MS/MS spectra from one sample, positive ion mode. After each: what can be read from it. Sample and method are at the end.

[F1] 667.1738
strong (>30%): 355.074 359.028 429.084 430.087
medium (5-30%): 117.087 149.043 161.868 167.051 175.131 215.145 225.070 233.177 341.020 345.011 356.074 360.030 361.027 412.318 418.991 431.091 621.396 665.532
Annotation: Reads as siloxane background ion. A better scan would help confirm this. Retention time: 6.1 min.

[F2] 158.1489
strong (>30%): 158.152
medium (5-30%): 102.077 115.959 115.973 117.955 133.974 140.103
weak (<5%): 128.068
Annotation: Reads as inorganic or metal-containing ion. A better scan would help confirm this. Retention time: 6.0 min.

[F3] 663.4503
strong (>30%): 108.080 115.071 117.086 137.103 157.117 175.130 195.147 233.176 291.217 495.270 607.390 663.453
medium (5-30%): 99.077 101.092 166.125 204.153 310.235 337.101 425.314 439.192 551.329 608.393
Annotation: Precursor loses C4H8 to 607.390. The ion is C42H64O4P+. A better scan would help confirm this. Some main peaks are unassigned, so the spectrum may be mixed. Retention time: 6.3 min.

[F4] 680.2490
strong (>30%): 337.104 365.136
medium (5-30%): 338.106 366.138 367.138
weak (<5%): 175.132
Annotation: Ranked ion formulas (unconfirmed): C39H38NO10+ 0.29. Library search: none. Retention time: 6.6 min.

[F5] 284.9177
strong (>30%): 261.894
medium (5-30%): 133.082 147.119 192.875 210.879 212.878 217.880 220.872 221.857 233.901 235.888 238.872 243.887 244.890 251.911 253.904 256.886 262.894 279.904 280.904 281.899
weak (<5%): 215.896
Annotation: Reads as inorganic or metal-containing ion. Retention time: 6.6 min.

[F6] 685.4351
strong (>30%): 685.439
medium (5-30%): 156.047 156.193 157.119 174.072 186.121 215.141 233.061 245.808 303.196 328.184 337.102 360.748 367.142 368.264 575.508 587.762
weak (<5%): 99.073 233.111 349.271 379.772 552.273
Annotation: The ion is C42H63NaO4P+. Another ion of the same compound would help confirm this. Retention time: 6.3 min.

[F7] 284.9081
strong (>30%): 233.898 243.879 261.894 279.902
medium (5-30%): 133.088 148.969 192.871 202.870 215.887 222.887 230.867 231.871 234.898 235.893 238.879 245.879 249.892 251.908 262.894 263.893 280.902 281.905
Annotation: Reads as inorganic or metal-containing ion. Retention time: 6.9 min.

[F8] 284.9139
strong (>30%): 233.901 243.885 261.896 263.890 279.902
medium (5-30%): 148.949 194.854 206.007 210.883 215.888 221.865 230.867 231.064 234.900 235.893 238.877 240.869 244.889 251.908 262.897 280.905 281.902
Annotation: Reads as inorganic or metal-containing ion. A better scan would help confirm this. Retention time: 6.9 min.

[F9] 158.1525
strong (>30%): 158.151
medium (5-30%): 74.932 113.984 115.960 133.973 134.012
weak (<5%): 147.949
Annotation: Reads as inorganic or metal-containing ion. A better scan would help confirm this. Retention time: 5.8 min.

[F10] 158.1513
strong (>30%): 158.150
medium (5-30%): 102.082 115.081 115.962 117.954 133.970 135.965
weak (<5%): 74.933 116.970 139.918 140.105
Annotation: Reads as inorganic or metal-containing ion. Retention time: 6.6 min.

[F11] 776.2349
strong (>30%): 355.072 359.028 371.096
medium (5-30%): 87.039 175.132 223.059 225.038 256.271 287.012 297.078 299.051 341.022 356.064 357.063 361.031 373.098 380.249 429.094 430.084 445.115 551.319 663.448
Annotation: Reads as siloxane background ion. A better scan would help confirm this. Retention time: 6.4 min.

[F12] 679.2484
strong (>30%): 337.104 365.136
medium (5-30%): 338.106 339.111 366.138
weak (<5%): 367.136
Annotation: Ranked ion formulas (unconfirmed): C33H40N2NaO12+ 0.16. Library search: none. Retention time: 5.8 min.

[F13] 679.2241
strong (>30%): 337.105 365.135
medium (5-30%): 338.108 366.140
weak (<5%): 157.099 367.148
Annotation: Ranked ion formulas (unconfirmed): C32H39O16+ 0.60. The first would be C32H38O16 as [M+H]+. Assuming C32H39O16+: fragment formulas: 365.135 C22H21O5+, 337.105 C20H17O5+. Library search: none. Retention time: 5.8 min.

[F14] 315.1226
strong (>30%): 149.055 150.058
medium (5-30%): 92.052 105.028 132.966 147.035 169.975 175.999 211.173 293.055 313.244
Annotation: Tentative composition C18H19O5+. A better scan would help confirm this. Some main peaks are unassigned, so the spectrum may be mixed. Retention time: 6.9 min.

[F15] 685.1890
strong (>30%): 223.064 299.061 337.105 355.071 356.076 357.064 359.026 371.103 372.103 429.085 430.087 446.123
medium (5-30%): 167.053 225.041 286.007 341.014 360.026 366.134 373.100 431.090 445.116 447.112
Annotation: Reads as siloxane background ion. Retention time: 6.1 min.

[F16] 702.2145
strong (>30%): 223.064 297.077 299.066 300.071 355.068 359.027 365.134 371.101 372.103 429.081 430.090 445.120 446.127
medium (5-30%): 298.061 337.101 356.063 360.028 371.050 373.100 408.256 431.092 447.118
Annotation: Reads as siloxane background ion. Retention time: 6.1 min.

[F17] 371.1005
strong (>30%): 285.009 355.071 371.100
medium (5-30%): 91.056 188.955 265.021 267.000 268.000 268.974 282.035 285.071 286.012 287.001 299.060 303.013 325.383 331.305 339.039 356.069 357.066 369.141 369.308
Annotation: Reads as siloxane background ion. Retention time: 5.7 min.

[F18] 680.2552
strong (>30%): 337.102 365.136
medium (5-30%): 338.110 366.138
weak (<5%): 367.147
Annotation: Ranked ion formulas (unconfirmed): C32H42NO15+ 0.24. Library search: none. Retention time: 5.7 min.

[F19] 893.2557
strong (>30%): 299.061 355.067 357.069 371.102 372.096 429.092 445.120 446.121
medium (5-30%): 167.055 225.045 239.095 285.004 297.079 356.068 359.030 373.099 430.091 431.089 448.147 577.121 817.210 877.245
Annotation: Reads as siloxane background ion. A better scan would help confirm this. Retention time: 6.8 min.

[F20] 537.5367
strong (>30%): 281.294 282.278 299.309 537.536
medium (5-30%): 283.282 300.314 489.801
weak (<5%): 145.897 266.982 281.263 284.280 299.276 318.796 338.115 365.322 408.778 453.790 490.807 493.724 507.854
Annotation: Tentatively N-[2-(hexadecanoylamino)ethyl]hexadecanamide, CCCCCCCCCCCCCCCC(=O)NCCNC(=O)CCCCCCCCCCCCCCC or a related isomer (C34H68N2O2, [M+H]+). Class: Fatty Acyls. A better scan would help confirm this. Retention time: 6.0 min.
Ranked candidates for C34H68N2O2 [M+H]+: N-[2-(hexadecanoylamino)ethyl]hexadecanamide, CCCCCCCCCCCCCCCC(=O)NCCNC(=O)CCCCCCCCCCCCCCC (0.63) | none of these (0.37)

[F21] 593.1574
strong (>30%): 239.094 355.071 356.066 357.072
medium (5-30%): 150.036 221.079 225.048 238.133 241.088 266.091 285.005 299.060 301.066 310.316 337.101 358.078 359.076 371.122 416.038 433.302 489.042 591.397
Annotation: Reads as siloxane background ion. A better scan would help confirm this. Retention time: 5.8 min.

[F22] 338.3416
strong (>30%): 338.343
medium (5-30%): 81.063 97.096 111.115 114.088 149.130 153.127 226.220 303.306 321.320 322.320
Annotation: Fragments: 303.306 C22H39+, 153.127 C10H17O+, 149.130 C11H17+. The ion is C22H44NO+. Retention time: 5.9 min.

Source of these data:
MS platform: maXis
Sample: run type: blank
Project: DrugMetabolism
Keywords: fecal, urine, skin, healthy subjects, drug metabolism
